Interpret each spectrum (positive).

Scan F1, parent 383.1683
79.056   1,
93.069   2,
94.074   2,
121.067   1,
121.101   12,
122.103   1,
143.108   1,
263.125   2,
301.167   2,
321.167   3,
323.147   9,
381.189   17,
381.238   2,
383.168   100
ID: Tentative composition C17H28NaO8+. A better scan would help confirm this. Estimated probability 0.83. Eluted at 4.7 min.
Peaks: 93.069 C7H9+ | 121.101 C9H13+ | 263.125 C13H20NaO4+ (C4H8O4 lost) | 321.167 C16H26NaO5+ (CH2O3 lost) | 323.147 C15H24NaO6+ (C2H4O2 lost) | 383.168 precursor

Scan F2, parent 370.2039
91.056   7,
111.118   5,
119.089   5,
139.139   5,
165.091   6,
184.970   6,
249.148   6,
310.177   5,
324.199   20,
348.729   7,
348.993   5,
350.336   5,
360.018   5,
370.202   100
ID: Tentative composition C19H32NO4S+. A better scan would help confirm this. Eluted at 4.8 min.

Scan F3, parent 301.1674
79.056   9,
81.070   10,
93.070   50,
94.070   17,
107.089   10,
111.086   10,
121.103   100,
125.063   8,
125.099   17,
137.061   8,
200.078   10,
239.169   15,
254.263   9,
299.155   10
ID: Mass differences fit C6H12O6 to 121.103. Fragments with one fitting formula: 93.070 C7H9+, 81.070 C6H9+. Eluted at 4.7 min.

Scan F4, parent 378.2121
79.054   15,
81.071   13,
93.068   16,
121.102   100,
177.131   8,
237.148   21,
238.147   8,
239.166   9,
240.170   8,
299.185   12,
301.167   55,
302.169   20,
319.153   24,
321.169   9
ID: Composition C17H32NO8+; not identified further. A better scan would help confirm this. Eluted at 4.7 min.

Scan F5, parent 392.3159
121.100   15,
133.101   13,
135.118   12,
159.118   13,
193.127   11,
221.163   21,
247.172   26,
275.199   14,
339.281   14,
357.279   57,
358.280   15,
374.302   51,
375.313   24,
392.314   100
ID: Composition C24H42NO3+; not identified further. Eluted at 4.7 min.

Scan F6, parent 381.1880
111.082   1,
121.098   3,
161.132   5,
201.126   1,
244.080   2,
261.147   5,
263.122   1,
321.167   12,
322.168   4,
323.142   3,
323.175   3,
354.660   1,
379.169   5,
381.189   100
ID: Tentative composition C18H30NaO7+. Estimated probability 0.80. Eluted at 4.8 min.
Peaks: 161.132 C12H17+ | 201.126 C12H18NaO+ (C6H12O6 lost) | 321.167 C16H26NaO5+ (C2H4O2 lost) | 381.189 precursor

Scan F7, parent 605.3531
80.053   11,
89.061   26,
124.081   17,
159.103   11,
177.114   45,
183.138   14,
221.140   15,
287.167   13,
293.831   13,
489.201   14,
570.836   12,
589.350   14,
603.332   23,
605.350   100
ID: Not annotated. Eluted at 4.8 min.

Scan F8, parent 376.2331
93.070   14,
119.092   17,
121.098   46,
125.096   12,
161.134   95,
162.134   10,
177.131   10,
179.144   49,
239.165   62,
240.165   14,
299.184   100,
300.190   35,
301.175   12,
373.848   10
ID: Composition C18H34NO7+; not identified further. A better scan would help confirm this. Eluted at 4.8 min.

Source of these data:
Source: Homo sapiens
Acquired on: maXis impact HD
Preparation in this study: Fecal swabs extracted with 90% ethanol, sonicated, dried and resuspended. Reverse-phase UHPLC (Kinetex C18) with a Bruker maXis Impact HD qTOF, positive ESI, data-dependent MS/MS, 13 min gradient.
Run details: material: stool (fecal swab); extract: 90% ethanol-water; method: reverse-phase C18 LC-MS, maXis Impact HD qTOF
Data set: American Gut Phase 1 - Metabolomics
Repository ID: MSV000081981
